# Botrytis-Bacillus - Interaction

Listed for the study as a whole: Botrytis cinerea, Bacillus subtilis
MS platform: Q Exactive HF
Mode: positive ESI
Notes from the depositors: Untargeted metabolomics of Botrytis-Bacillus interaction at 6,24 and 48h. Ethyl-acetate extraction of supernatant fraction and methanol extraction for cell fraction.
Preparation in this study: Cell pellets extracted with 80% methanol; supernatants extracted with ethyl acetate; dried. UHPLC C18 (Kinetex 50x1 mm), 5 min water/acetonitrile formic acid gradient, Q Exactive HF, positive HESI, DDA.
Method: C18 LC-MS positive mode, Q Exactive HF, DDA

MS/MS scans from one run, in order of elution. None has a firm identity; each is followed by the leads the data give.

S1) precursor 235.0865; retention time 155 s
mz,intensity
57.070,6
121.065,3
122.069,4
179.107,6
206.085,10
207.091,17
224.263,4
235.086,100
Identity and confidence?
Tentative composition C15H11N2O+. (p = 0.72).
Assigned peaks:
- 206.085 C14H10N2+•
- 207.091 C14H11N2+ (CO lost)
- 235.086 C15H11N2O+ precursor

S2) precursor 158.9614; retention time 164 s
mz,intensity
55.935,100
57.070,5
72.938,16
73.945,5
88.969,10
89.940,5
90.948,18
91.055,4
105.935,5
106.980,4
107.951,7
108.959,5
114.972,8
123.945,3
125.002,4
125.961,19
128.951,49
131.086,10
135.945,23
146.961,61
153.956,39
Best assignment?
Reads as inorganic or metal-containing ion. (p = 0.80)

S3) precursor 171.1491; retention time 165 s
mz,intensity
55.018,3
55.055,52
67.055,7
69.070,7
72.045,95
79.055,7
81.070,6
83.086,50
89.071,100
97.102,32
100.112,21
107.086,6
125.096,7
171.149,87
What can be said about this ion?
Ion C9H19N2O+, likely [M+H]+ of C9H18N2O; structure open. (p = 0.89).
Structure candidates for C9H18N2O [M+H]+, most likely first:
- 3-Cyclohexyl-1,1-dimethylurea, CN(C)C(=O)NC1CCCCC1, p=0.48
- not listed, p=0.52
Assigned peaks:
- 55.055 C4H7+ (C5H12N2O lost)
- 67.055 C5H7+ (C4H12N2O lost)
- 69.070 C5H9+ (C4H10N2O lost)
- 72.045 C3H6NO+ (C6H13N lost)
- 79.055 C6H7+ (C3H12N2O lost)
- 81.070 C6H9+ (C3H10N2O lost)
- 83.086 C6H11+ (C3H8N2O lost)
- 89.071 C3H9N2O+ (C6H10 lost)
- 97.102 C7H13+ (C2H6N2O lost)
- 100.112 C6H14N+ (C3H5NO lost)
- 107.086 C8H11+ (CH8N2O lost)
- 125.096 C8H13O+ (CH6N2 lost)
- 171.149 C9H19N2O+ precursor

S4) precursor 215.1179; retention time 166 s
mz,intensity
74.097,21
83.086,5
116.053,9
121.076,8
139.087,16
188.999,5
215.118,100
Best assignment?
Ion C13H15N2O+, likely [M+H]+ of C13H14N2O; structure open.

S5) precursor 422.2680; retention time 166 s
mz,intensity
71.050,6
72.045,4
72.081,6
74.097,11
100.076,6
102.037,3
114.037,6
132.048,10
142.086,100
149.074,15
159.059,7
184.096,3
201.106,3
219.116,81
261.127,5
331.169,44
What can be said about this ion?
By mass alone: 142.086 C7H12NO2+, 100.076 C5H10NO+, 74.097 C4H12N+, 72.081 C4H10N+, 71.050 C4H7O+. Ranked ion formulas (unconfirmed): C19H40N3O5S+, score 0.33. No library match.

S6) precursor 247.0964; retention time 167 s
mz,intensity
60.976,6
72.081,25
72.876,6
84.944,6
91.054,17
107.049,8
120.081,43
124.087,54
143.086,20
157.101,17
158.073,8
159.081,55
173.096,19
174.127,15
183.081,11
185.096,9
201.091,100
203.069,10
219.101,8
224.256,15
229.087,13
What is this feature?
Precursor loses H2O to 229.087, CH2O2 to 201.091, CH2O2 + H2O to 183.081, C2H2O3 to 173.096. By mass alone: 157.101 C12H13+, 143.086 C11H11+, 124.087 C6H10N3+, 107.049 C7H7O+, 91.054 C7H7+, 72.081 C4H10N+. Commonly read as 91.054 (benzyl or tropylium), though other structures fit. Formula: undetermined. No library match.

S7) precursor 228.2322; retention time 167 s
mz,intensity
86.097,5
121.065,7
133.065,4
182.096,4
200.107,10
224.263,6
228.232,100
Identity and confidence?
Composition C14H30NO+; not identified further. A better scan would help confirm this.

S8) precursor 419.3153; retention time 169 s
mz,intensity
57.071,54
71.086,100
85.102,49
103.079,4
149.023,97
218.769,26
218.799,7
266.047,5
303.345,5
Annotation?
Ion C26H43O4+, likely [M+H]+ of C26H42O4; structure open. Class: Benzene and substituted derivatives. (p = 0.97).
Structure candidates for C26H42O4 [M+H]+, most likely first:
- Diisononyl phthalate, CC(C)CCCCCCOC(=O)c1ccccc1C(=O)OCCCCCCC(C)C, p=0.30
- Bis(3,5,5-trimethylhexyl) phthalate, CC(CCOC(=O)c1ccccc1C(=O)OCCC(C)CC(C)(C)C)CC(C)(C)C, p=0.05
- bis(2,4-dimethylheptyl) benzene-1,2-dicarboxylate, CCCC(C)CC(C)COC(=O)c1ccccc1C(=O)OCC(C)CC(C)CCC, p=0.03
- not listed, p=0.62
Assigned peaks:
- 57.071 C4H9+
- 71.086 C5H11+
- 85.102 C6H13+
- 149.023 C8H5O3+

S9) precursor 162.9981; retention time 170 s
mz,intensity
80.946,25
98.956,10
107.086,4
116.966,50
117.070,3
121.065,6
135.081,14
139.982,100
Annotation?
Reads as inorganic or metal-containing ion. (p = 0.80)

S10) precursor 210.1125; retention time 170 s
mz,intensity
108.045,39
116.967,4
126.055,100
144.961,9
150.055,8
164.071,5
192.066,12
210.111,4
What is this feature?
Ion C11H16NO3+, likely [M+H]+ of C11H15NO3; structure open. (p = 0.82).
Assigned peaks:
- 108.045 C6H6NO+ (C5H10O2 lost)
- 126.055 C6H8NO2+ (C5H8O lost)
- 150.055 C8H8NO2+ (C3H8O lost)
- 164.071 C9H10NO2+ (C2H6O lost)
- 210.111 C11H16NO3+ precursor

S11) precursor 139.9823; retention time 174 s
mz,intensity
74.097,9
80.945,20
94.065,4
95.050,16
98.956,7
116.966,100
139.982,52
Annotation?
Reads as inorganic or metal-containing ion. A better scan would help confirm this. (p = 0.78)

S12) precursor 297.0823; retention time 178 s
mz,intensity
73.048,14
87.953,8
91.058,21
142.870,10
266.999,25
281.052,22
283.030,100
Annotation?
Reads as iron adduct ion (FeC10H25O4S+). (p = 0.68)

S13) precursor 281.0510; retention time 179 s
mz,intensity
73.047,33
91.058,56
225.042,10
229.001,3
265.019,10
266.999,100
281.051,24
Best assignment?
Reads as siloxane background ion. (p = 0.95)

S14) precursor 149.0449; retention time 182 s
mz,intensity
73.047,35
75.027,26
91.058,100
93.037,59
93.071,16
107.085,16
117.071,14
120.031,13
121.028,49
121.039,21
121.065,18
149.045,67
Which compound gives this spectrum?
Formula: undetermined. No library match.

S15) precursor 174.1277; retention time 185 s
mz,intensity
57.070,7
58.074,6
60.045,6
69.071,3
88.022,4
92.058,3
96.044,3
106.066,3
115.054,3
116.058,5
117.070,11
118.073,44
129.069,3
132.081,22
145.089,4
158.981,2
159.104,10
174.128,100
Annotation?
Ion C12H16N+, likely [M+H]+ of C12H15N; structure open.

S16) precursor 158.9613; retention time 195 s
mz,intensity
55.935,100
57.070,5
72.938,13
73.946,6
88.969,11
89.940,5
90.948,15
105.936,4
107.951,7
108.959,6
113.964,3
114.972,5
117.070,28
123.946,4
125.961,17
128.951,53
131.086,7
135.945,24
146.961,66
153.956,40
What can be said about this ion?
Reads as inorganic or metal-containing ion. (p = 0.80)
